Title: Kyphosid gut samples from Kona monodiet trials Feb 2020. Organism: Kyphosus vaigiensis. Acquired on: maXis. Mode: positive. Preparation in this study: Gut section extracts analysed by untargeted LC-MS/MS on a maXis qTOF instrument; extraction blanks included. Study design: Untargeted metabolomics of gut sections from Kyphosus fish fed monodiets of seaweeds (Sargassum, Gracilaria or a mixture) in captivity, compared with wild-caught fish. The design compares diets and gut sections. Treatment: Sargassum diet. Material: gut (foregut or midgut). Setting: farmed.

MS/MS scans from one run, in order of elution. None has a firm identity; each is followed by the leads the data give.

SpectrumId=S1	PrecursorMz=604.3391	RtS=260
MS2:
86.0960:46.0% C5H12N+
104.0525:18.1% C4H10NS+
120.0806:12.2% C8H10N+
132.1015:17.4% C6H14NO2+
159.0910:11.6% C10H11N2+
170.0655:10.9% C4H12NO6+
185.1660:100.0% C10H21N2O+
186.1682:11.5%
188.0740:15.1% C8H14NO2S+
197.1266:21.5% C8H15N5O+•
199.1800:11.4% C11H23N2O+
201.1248:17.8%
213.1594:82.2% C11H21N2O2+
214.1646:12.7%
215.1387:16.9% C10H19N2O3+
217.1354:8.8%
229.1192:22.5% C10H17N2O4+
231.1144:11.0%
233.0955:63.0%
234.0994:11.3%
242.1494:8.6% C11H20N3O3+
243.1364:62.7% C14H17N3O+•
255.1492:10.0%
261.0915:95.3%
261.1458:13.4% C11H21N2O5+
262.0962:15.8%
272.1753:13.6% C16H22N3O+
274.1201:13.0%
301.1187:10.2%
319.1255:9.7%
344.1951:25.5% C11H30N5O5S+
392.1832:24.5%
398.1718:8.8%
415.1992:12.6% C18H31N4O5S+
445.2433:12.1%
473.2422:16.1% C21H37N4O6S+
Ion C27H50N5O8S+, likely [M+H]+ of C27H49N5O8S; structure open. (p = 0.80)

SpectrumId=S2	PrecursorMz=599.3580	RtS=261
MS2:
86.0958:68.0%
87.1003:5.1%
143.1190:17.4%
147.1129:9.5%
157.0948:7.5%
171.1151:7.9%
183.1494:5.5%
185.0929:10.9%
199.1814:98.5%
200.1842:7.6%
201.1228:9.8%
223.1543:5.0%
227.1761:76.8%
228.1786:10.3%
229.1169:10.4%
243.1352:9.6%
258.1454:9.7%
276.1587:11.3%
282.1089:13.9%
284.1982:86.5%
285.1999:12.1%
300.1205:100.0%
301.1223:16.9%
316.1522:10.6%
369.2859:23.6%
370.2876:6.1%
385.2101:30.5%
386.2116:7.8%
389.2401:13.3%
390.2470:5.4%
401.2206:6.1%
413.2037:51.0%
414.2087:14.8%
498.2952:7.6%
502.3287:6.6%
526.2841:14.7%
Fragments with one fitting formula: 147.1129 C6H15N2O2+, 86.0958 C5H12N+. Commonly read as 86.0958 (leucine or isoleucine immonium), though other structures fit. No formula scored well. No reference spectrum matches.

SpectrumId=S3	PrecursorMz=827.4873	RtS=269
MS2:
86.0958:2.7%
143.1183:3.8%
157.0981:2.6%
185.0927:8.7% C8H13N2O3+
199.1808:5.9% C11H23N2O+
211.1443:3.0%
227.1765:13.9% C12H23N2O2+
247.1307:3.2%
284.1979:32.6% C14H26N3O3+
285.2002:5.9%
300.1194:11.1%
318.1325:3.1%
334.1611:4.0%
369.2879:16.1%
370.2897:4.0%
397.2799:5.4%
413.2027:2.9%
431.2143:100.0%
432.2182:21.0%
433.2182:4.1%
503.2532:2.2%
601.3171:2.2%
616.3306:2.3%
827.4857:20.1% C38H67N8O12+ precursor
Best ion formula, uncertain: C38H67N8O12+. (p = 0.69)

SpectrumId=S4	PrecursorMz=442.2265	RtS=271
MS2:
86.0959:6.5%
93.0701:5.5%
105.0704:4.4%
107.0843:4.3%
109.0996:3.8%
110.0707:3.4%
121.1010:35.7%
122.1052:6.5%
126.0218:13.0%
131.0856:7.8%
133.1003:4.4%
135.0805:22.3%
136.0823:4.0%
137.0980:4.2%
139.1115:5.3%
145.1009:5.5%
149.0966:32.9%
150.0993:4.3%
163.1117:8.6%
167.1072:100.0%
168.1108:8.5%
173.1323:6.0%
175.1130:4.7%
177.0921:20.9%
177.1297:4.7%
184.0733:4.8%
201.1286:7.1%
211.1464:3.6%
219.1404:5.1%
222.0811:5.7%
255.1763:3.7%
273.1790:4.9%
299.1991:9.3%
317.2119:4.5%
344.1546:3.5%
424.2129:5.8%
Tentative formulas, best first: C22H36NO6S+, score 0.71; C25H33ClN3O2+, score 0.14. Assuming C22H36NO6S+: assigned ions: 424.2129 C22H34NO5S+, 317.2119 C20H29O3+, 299.1991 C20H27O2+, 219.1404 C11H23O2S+, 201.1286 C14H17O+, 177.0921 C11H13O2+, 173.1323 C13H17+, 167.1072 C10H15O2+, 163.1117 C11H15O+, 149.0966 C10H13O+, 145.1009 C11H13+, 139.1115 C9H15O+, 135.0805 C9H11O+, 133.1003 C10H13+, 131.0856 C10H11+, 126.0218 C2H8NO3S+, 121.1010 C9H13+, 105.0704 C8H9+, 93.0701 C7H9+, 86.0959 C5H12N+. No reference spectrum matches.

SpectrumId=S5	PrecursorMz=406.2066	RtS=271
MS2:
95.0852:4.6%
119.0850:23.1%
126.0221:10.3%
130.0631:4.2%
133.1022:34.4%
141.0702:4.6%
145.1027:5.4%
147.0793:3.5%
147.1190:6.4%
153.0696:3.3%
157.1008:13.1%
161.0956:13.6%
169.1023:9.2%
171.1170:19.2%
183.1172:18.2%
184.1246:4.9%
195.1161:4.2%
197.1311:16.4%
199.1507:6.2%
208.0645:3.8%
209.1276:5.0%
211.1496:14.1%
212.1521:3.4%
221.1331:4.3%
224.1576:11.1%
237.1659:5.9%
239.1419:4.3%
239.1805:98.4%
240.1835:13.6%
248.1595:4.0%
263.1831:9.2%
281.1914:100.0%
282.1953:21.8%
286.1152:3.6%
Fragments with one fitting formula: 171.1170 C13H15+, 157.1008 C12H13+, 119.0850 C9H11+. No formula scored well. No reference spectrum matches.

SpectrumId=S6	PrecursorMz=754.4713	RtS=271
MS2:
86.0958:4.6% C5H12N+
155.0816:10.7% C7H11N2O2+
187.0704:2.9%
197.1295:3.5%
199.1821:7.9%
211.1457:3.3%
227.1761:20.0% C12H23N2O2+
228.1789:2.6%
229.1544:3.1%
243.1349:9.3%
244.1375:2.1%
256.1312:3.5%
261.1451:3.6%
279.1335:2.4%
284.1252:30.6%
285.1278:4.8%
302.1362:2.7%
312.1944:2.2%
318.1685:3.7%
340.2607:5.2% C18H34N3O3+
397.2134:7.0%
398.2125:2.3%
415.2196:100.0% C18H31N4O7+
416.2231:19.8%
417.2224:4.6%
528.3019:13.9%
529.3083:3.9%
754.4723:6.0% C36H64N7O10+ precursor
Best ion formula, uncertain: C36H64N7O10+. (p = 0.69)

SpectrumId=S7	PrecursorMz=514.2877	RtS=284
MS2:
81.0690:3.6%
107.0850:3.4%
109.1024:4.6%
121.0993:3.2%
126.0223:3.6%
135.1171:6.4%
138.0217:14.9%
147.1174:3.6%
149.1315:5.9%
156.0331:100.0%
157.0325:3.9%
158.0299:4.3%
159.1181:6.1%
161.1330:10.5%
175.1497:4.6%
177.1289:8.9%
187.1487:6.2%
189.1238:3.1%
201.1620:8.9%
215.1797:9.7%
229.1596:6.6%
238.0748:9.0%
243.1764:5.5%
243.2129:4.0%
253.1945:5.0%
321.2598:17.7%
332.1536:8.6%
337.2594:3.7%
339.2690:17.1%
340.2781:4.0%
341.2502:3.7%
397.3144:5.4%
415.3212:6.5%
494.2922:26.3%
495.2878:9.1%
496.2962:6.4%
Fragments with one fitting formula: 161.1330 C12H17+, 135.1171 C10H15+. No formula scored well. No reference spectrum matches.

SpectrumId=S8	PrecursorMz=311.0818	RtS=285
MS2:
92.0490:14.5% C6H6N+
108.0441:37.5% C6H6NO+
109.0473:2.4%
127.0503:3.6%
141.0536:3.8%
154.0613:9.9% C6H8N3O2+
155.0685:6.6%
156.0117:36.2% C6H6NO2S+
156.0771:100.0% C6H10N3O2+
157.0141:2.2%
157.0798:6.5%
173.0592:8.0%
218.0238:9.9% C6H8N3O4S+ loss of C6H7N
230.0807:4.5%
245.1039:11.2% C12H13N4O2+ loss of H2O2S
311.0815:16.3% C12H15N4O4S+ precursor
Likely Sulfadimethoxine, COc1cc(NS(=O)(=O)c2ccc(N)cc2)nc(OC)n1 (C12H14N4O4S, [M+H]+). (p = 0.79).
Structure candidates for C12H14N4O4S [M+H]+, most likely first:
  0.79 Sulfadimethoxine, COc1cc(NS(=O)(=O)c2ccc(N)cc2)nc(OC)n1
  0.09 sulphamoprine, COc1cc(OC)nc(NS(=O)(=O)c2ccc(N)cc2)n1
  0.05 Sulfadoxine, COc1ncnc(NS(=O)(=O)c2ccc(N)cc2)c1OC
  0.07 other

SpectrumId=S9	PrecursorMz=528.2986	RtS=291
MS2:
138.0222:18.9% C3H8NO3S+
156.0328:100.0% C3H10NO4S+
157.0352:3.4%
158.0295:3.4%
159.1167:2.6%
161.1331:3.2%
175.1488:2.1%
199.1490:2.5%
201.1650:3.2%
215.1793:2.9%
238.0744:4.0%
321.2592:2.8%
337.2521:5.4% C24H33O+
339.2683:6.1% C24H35O+
355.2653:6.0%
371.2589:2.3%
492.2768:4.5% C27H42NO5S+ loss of 2 H2O
494.2933:16.4%
495.2962:2.4%
510.2896:5.6% C27H44NO6S+ loss of H2O
511.2943:2.1%
Ion C27H46NO7S+, likely [M+H]+ of C27H45NO7S; structure open. Class: Steroids and steroid derivatives. A better scan would help confirm this. (p = 0.84).
Structure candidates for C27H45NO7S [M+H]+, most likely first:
  0.16 CC(CCC(=O)NC(CO)CS(=O)(=O)O)C1CCC2C3C(=O)CC4CC(O)CCC4(C)C3CCC12C (in silico)
  0.84 other

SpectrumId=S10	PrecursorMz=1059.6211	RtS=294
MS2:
156.0329:5.4% C3H10NO4S+
339.2695:3.6%
494.2941:100.0%
495.2972:29.8%
496.2956:8.5% C23H46NO8S+
512.3042:10.3%
513.3074:3.1%
530.3148:10.4%
531.3174:3.3%
Best ion formula, uncertain: C54H95N2O14S2+. (p = 0.75).
Structure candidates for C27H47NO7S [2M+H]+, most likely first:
  0.11 CC(CCC(=O)NC(CO)CS(=O)(=O)O)C1CCC2C3CCC4CC(O)CCC4(C)C3CC(O)C12C
  0.10 CC(CCC(=O)NC(CO)CS(=O)(=O)O)C1CCC2C3C(O)CC4CC(O)CCC4(C)C3CCC12C (in silico)
  0.06 CC(CCC(=O)N(C)CCS(=O)(=O)O)C1CCC2C3C(O)C(O)C4CC(O)CCC4(C)C3CCC12C
  0.04 CC(CCC(=O)NCC(O)CS(=O)(=O)O)C1CCC2C3C(O)CC4CC(O)CCC4(C)C3CCC12C (in silico)
  0.69 other

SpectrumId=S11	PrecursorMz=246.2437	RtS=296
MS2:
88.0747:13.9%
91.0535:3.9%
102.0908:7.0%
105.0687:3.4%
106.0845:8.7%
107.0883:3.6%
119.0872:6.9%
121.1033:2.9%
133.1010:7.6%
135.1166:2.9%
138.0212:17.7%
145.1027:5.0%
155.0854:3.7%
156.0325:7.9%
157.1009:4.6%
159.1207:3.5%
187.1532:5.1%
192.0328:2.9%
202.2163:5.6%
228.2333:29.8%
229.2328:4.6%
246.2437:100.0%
The ion is C14H32NO2+.

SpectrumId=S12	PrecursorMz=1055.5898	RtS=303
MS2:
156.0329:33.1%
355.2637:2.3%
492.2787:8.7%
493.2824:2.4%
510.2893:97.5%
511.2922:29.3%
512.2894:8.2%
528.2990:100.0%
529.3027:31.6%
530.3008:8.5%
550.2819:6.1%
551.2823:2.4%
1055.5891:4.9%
Best ion formula, uncertain: C54H91N2O14S2+.

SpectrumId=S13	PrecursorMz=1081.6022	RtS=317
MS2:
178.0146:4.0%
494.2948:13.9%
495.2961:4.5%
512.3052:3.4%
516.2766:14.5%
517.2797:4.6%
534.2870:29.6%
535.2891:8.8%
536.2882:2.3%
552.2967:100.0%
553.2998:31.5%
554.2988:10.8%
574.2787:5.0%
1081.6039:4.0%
The ion is C54H94N2NaO14S2+. Much of the strong signal is not assigned to this ion.

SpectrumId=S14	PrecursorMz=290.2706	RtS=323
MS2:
88.0750:8.2% C4H10NO+
105.0691:3.8%
118.0857:11.2% C5H12NO2+
122.0812:7.2% C4H12NO3+
242.2488:100.0% C15H32NO+ loss of CH4O2
243.2519:10.3%
272.2647:5.8%
290.2709:32.0% C16H36NO3+ precursor
Ion C16H36NO3+, likely [M+H]+ of C16H35NO3; structure open. (p = 0.81).
Structure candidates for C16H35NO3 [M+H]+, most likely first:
  0.46 N,N-bis(2-hydroxyethyl)dodecan-1-amine oxide, CCCCCCCCCCCC[N+]([O-])(CCO)CCO
  0.54 other

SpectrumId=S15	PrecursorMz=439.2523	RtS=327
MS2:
93.0698:13.2% C7H9+
95.0851:16.9% C7H11+
107.0850:44.3% C8H11+
119.0842:44.9%
121.1017:23.2% C9H13+
131.0858:18.6% C10H11+
133.1009:21.1% C10H13+
135.1163:14.7% C10H15+
143.0859:13.9% C11H11+
145.1011:62.7% C11H13+
147.1172:64.8% C11H15+
157.1011:23.0% C12H13+
159.1184:63.7%
160.1205:18.8%
161.1324:19.1% C12H17+
173.1322:16.4% C13H17+
185.1340:12.2%
187.1478:12.9% C14H19+
199.1496:16.0%
213.1637:29.8% C16H21+
215.1791:23.0% C16H23+
227.1802:24.0% C17H23+
231.1749:17.6% C16H23O+
233.1909:26.1% C16H25O+
301.1472:16.2% C15H25O4S+
311.1318:17.1% C16H23O4S+
313.1502:68.6%
314.1494:12.8%
323.2744:17.9%
327.1620:37.4% C17H27O4S+
341.2842:93.1% C24H37O+ loss of H2O4S
342.2870:22.4%
359.2952:14.2% C24H39O2+ loss of SO3
421.2411:100.0% C24H37O4S+ loss of H2O
422.2436:35.7%
439.2527:22.2% C24H39O5S+ precursor
Ion C24H39O5S+, likely [M+H-2H2O]+ of C24H42O7S; structure open. (p = 0.89).
Structure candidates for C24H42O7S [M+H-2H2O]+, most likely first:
  0.47 Petromyzonol sulfate, CC(CCCOS(=O)(=O)O)C1CCC2C3C(O)CC4CC(O)CCC4(C)C3CC(O)C12C
  0.03 CC(CCCO)C1CCC2C3C(O)CC4CC(OS(=O)(=O)O)CCC4(C)C3CC(O)C12C (in silico)
  0.50 other

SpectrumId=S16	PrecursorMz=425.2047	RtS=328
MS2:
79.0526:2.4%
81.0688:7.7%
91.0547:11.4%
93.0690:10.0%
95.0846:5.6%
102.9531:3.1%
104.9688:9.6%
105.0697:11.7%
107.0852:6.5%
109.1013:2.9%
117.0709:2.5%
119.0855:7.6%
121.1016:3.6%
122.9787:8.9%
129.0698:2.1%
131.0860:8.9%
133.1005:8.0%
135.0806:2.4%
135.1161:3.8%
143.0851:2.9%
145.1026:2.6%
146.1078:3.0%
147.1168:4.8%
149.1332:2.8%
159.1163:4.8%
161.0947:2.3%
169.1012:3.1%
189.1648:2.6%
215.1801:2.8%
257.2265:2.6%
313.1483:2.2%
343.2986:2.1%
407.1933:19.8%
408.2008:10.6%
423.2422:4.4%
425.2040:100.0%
Mass differences fit H2O to 407.1933. Tentative formulas, best first: C18H33O11+, score 0.58; C19H29N4O7+, score 0.23. Top candidate: [M+H]+ of C18H32O11. Assuming C18H33O11+: main product ions: 407.1933 C18H31O10+, 313.1483 C12H25O9+, 215.1801 C16H23+, 189.1648 C14H21+, 169.1012 C13H13+, 159.1163 C12H15+, 149.1332 C11H17+, 147.1168 C11H15+, 143.0851 C11H11+, 135.1161 C10H15+, 135.0806 C9H11O+, 133.1005 C10H13+, 131.0860 C10H11+, 129.0698 C10H9+, 121.1016 C9H13+, 119.0855 C9H11+, 109.1013 C8H13+, 107.0852 C8H11+, 105.0697 C8H9+, 95.0846 C7H11+, 93.0690 C7H9+, 91.0547 C7H7+. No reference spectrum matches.
